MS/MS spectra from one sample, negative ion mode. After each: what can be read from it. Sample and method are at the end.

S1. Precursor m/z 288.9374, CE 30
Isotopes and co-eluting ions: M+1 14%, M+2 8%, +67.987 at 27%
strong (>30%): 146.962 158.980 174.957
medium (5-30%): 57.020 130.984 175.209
Reads as inorganic or metal-containing ion. Estimated probability 0.80. Observed at 128 s.

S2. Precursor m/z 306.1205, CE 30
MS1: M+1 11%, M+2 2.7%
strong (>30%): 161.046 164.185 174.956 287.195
Tentative composition C12H20NO8-. Some main peaks are unassigned, so the spectrum may be mixed. Observed at 129 s.

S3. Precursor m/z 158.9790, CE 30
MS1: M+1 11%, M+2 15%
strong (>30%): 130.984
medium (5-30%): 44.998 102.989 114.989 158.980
Reads as magnesium adduct ion (MgC3H3O6-). Estimated probability 0.86. Observed at 130 s.

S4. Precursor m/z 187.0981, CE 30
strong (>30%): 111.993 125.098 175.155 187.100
C9H15O4-; most likely C9H16O4 as [M-H]-. No structure assigned. The spectrum may be mixed. Observed at 130 s.

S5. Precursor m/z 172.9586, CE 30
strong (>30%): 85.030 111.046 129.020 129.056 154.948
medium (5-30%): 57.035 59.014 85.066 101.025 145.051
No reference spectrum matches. No formula scored well. Neutral losses: H2O to 154.948. The spectrum may be mixed. Observed at 130 s.

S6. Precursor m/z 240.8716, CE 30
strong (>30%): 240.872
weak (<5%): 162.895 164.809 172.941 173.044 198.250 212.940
Reads as inorganic or metal-containing ion. Estimated probability 0.80. Observed at 130 s.

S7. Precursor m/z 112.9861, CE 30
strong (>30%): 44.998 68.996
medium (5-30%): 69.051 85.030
The ion is C2F3O2-. Some main peaks are unassigned, so the spectrum may be mixed. Observed at 130 s.

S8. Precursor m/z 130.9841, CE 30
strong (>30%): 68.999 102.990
Reads as magnesium adduct ion (MgC2H3O5-). A better scan would help confirm this. Estimated probability 0.78. The spectrum may be mixed. Observed at 130 s.

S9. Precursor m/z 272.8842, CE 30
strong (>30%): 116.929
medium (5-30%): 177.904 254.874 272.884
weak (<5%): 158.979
Reads as inorganic or metal-containing ion. Estimated probability 0.80. Observed at 131 s.

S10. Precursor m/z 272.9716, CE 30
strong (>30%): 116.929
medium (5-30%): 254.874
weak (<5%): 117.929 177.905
Reads as inorganic or metal-containing ion. Estimated probability 0.80. The spectrum may be mixed. Observed at 131 s.

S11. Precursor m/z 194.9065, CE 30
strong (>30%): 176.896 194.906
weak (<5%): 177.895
Reads as inorganic or metal-containing ion. Estimated probability 0.80. Observed at 132 s.

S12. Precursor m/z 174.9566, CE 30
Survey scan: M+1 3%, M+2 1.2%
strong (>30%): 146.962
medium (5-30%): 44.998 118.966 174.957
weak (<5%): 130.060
Reads as inorganic or metal-containing ion. A better scan would help confirm this. Estimated probability 0.78. Observed at 132 s.

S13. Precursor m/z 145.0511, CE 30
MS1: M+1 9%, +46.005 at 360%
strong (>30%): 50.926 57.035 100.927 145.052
The ion is C6H9O4-. Observed at 132 s.

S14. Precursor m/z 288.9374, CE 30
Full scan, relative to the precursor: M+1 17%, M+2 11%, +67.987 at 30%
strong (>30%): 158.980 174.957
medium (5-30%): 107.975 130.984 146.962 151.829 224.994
Reads as inorganic or metal-containing ion. Estimated probability 0.80. Observed at 132 s.

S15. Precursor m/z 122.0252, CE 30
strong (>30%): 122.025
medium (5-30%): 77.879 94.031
C6H4NO2-; most likely C6H5NO2 as [M-H]-. No structure assigned. A better scan would help confirm this. Estimated probability 0.79. Observed at 132 s.
Peak formulas, by exact mass: 94.031: C5H4NO- (CO lost) | 122.025: C6H4NO2- (precursor)
Candidates for C6H5NO2 [M-H]-, with the chance of each: 5-iminocyclohex-3-ene-1,2-dione, N=C1C=CC(=O)C(=O)C1 0.14 | 5-hydroxypyridine-2-carbaldehyde, O=Cc1ccc(O)cn1 0.03 | something else 0.83

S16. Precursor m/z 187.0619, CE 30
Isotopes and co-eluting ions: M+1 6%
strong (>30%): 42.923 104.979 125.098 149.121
Tentative composition C8H11O5-. Some main peaks are unassigned, so the spectrum may be mixed. Observed at 133 s.

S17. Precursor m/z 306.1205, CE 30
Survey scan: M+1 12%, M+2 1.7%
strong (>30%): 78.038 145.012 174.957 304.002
Tentative composition C12H20NO8-. A better scan would help confirm this. Some main peaks are unassigned, so the spectrum may be mixed. Observed at 134 s.

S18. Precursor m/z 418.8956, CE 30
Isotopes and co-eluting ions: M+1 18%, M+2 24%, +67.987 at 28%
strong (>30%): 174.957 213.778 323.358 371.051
Reads as inorganic or metal-containing ion. A better scan would help confirm this. Estimated probability 0.78. Observed at 134 s.

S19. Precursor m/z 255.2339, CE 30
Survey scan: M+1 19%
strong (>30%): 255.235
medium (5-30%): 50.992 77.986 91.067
Tentative composition C16H31O2-. Observed at 134 s.

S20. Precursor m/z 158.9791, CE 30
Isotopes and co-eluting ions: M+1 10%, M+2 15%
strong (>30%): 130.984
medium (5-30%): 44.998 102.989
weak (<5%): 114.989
Reads as magnesium adduct ion (MgC3H3O6-). Estimated probability 0.86. Observed at 134 s.

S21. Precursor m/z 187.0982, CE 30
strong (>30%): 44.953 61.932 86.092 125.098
C9H15O4-; most likely C9H16O4 as [M-H]-. No structure assigned. Some main peaks are unassigned, so the spectrum may be mixed. The spectrum may be mixed. Observed at 134 s.

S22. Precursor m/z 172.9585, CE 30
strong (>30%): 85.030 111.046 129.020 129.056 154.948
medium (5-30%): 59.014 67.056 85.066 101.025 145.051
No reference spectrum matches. No formula scored well. Neutral losses: H2O to 154.948. The spectrum may be mixed. Observed at 134 s.

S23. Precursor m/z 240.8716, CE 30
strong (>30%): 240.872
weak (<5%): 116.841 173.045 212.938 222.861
Reads as inorganic or metal-containing ion. Estimated probability 0.65. Observed at 135 s.

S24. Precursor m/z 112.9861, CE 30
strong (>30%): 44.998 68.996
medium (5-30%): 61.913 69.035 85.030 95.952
The ion is C2F3O2-. Some main peaks are unassigned, so the spectrum may be mixed. Observed at 135 s.

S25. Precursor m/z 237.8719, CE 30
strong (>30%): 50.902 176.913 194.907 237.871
Reads as inorganic or metal-containing ion. A better scan would help confirm this. Estimated probability 0.78. Observed at 135 s.

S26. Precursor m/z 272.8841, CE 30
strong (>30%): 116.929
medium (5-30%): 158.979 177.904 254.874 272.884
Reads as inorganic or metal-containing ion. Estimated probability 0.80. Observed at 135 s.

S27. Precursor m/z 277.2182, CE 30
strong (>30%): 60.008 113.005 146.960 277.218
Tentative composition C18H29O2-. Some main peaks are unassigned, so the spectrum may be mixed. Observed at 135 s.

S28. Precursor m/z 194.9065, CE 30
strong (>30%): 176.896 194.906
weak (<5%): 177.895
Reads as inorganic or metal-containing ion. Estimated probability 0.80. Observed at 136 s.

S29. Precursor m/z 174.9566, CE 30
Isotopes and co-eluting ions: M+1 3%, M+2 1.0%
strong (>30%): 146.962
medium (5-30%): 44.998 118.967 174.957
Reads as inorganic or metal-containing ion. A better scan would help confirm this. Estimated probability 0.78. Observed at 136 s.

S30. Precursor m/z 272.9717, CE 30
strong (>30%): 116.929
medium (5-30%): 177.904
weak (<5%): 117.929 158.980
Reads as inorganic or metal-containing ion. Estimated probability 0.80. The spectrum may be mixed. Observed at 136 s.

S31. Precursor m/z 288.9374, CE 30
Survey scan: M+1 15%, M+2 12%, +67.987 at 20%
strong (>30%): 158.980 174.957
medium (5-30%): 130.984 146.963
Reads as inorganic or metal-containing ion. Estimated probability 0.80. Observed at 137 s.

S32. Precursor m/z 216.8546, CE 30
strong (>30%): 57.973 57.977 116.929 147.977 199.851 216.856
Reads as inorganic or metal-containing ion. Estimated probability 0.65. Observed at 137 s.

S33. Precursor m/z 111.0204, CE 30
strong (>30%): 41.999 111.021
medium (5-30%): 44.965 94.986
C4H3N2O2-; most likely C4H4N2O2 as [M-H]-. No structure assigned. Estimated probability 0.78. Observed at 138 s.
Peak formulas, by exact mass: 41.999: CNO- (C3H3NO lost) | 111.021: C4H3N2O2- (precursor)
Candidates for C4H4N2O2 [M-H]-, with the chance of each: Uracil, O=c1cc[nH]c(=O)[nH]1 0.39 | 4-methylidenepyrazolidine-3,5-dione, C=C1C(=O)NNC1=O 0.05 | something else 0.56

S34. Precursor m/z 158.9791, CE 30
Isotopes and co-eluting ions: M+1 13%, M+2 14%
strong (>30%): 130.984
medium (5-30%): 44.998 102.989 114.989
Reads as magnesium adduct ion (MgC3H3O6-). Estimated probability 0.86. Observed at 138 s.

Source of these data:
MS platform: Thermo Orbitrap Exploris 120
Preparation in this study: Milk culture extracted with methanol and methyl tert-butyl ether, filtered 0.22 um; reversed-phase UHPLC (HSS T3) on Orbitrap, full scan m/z 70-1050, positive and negative ESI; Compound Discoverer.
Method: negative ion mode
Material: sterilized milk culture
Group: thermophile
Strain: isolate DR1
Treatment: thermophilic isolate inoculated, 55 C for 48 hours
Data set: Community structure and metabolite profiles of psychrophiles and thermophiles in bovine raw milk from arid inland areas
